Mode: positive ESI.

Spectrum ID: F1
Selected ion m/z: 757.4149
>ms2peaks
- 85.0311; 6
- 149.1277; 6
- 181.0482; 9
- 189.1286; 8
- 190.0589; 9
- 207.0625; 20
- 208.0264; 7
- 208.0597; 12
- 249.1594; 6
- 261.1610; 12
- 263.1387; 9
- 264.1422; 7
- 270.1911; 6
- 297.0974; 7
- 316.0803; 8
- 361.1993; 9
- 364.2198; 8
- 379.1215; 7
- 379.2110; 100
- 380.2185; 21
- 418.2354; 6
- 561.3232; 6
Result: Tentatively 18-hydroxycortisol, CC12CCC(=O)C=C1CCC1C2C(O)CC2(CO)C1CCC2(O)C(=O)CO or a related isomer (C21H30O6, [2M+H]+). Another ion of the same compound would help confirm this. tR 234 s.
Fragment ions: m/z 181.0482 C9H9O4+; m/z 361.1993 C21H29O5+; m/z 379.1215 C15H23O11+; m/z 379.2110 C21H31O6+; m/z 380.2185 C21H32O6+•; m/z 561.3232 C28H49O11+

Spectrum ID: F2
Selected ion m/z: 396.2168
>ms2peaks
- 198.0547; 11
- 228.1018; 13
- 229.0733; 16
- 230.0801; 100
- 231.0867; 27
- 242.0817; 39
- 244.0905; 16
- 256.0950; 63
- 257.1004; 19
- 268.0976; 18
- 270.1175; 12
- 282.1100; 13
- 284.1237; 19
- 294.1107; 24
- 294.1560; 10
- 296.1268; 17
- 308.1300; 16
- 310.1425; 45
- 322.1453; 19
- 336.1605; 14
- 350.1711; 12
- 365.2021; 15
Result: No annotation. tR 415 s.

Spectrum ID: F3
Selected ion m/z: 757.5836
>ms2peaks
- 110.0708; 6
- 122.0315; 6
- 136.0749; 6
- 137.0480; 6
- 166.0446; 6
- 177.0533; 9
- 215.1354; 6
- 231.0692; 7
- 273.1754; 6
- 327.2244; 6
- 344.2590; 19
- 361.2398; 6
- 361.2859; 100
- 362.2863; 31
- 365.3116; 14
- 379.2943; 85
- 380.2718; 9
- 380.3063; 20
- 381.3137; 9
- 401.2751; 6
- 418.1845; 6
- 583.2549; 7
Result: The ion at 379.2943 would be the monomer if this is a proton-bound dimer. Small ions: 136.0749 C8H10NO+, 110.0708 C5H8N3+. tR 318 s.

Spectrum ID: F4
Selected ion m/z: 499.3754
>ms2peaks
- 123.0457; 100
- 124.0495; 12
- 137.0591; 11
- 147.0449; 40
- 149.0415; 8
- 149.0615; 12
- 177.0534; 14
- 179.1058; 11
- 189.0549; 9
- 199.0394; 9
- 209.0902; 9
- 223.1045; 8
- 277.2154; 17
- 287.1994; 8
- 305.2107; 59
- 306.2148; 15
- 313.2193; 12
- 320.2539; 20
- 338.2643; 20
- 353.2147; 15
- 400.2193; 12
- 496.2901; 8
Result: Ion formula probably C30H52NaO4+. tR 322 s.

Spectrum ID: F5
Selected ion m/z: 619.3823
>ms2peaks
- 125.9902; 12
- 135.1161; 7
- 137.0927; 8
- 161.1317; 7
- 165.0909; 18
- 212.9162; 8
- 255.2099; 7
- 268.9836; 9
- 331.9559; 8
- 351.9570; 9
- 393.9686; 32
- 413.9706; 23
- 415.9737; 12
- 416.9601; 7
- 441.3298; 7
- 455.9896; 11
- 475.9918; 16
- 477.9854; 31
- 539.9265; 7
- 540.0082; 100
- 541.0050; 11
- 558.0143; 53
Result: Small ions: 161.1317 C12H17+, 135.1161 C10H15+. tR 356 s.

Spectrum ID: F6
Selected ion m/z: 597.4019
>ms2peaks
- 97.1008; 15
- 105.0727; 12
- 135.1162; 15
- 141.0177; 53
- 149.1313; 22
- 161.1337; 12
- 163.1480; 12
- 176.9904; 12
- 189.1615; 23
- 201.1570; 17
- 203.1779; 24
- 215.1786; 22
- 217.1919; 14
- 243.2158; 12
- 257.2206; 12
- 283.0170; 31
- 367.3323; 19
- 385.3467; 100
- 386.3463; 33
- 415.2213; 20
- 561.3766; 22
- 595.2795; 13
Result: Small ions: 163.1480 C12H19+, 149.1313 C11H17+, 141.0177 C6H5O4+, 135.1162 C10H15+, 97.1008 C7H13+. tR 373 s.

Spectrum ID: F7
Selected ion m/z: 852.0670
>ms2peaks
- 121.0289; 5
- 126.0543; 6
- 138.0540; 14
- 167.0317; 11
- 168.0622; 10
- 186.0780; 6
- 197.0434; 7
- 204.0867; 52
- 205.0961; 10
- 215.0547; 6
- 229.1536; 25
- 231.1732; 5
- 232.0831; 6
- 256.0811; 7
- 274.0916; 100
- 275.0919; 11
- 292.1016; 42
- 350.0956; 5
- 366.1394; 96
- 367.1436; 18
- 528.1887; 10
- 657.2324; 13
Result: Small ions: 138.0540 C7H8NO2+, 126.0543 C6H8NO2+. tR 149 s.

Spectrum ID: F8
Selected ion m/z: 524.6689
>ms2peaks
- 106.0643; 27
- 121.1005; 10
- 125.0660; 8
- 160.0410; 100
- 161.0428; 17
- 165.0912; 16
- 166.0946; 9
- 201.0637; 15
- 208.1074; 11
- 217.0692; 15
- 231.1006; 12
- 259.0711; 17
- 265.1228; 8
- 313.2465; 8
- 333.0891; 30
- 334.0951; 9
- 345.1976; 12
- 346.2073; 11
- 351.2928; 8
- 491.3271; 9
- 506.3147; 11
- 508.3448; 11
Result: Small ions: 121.1005 C9H13+, 106.0643 C7H8N+. tR 322 s.

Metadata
Organism: Mus musculus
Acquired on: maXis
Preparation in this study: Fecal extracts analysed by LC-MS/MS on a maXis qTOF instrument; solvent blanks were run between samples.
Study design: Mouse fecal samples were collected longitudinally before and after antibiotic treatment, with mice gavaged with different bile acids. The design follows each mouse over time: pre-antibiotic, during treatment, and recovery.
Run details: time: week 2, t=0; material: feces; treatment: antibiotics (ampicillin, vancomycin, neomycin, metronidazole) and bile acid gavage; method: maXis qTOF, LC-MS/MS
Study: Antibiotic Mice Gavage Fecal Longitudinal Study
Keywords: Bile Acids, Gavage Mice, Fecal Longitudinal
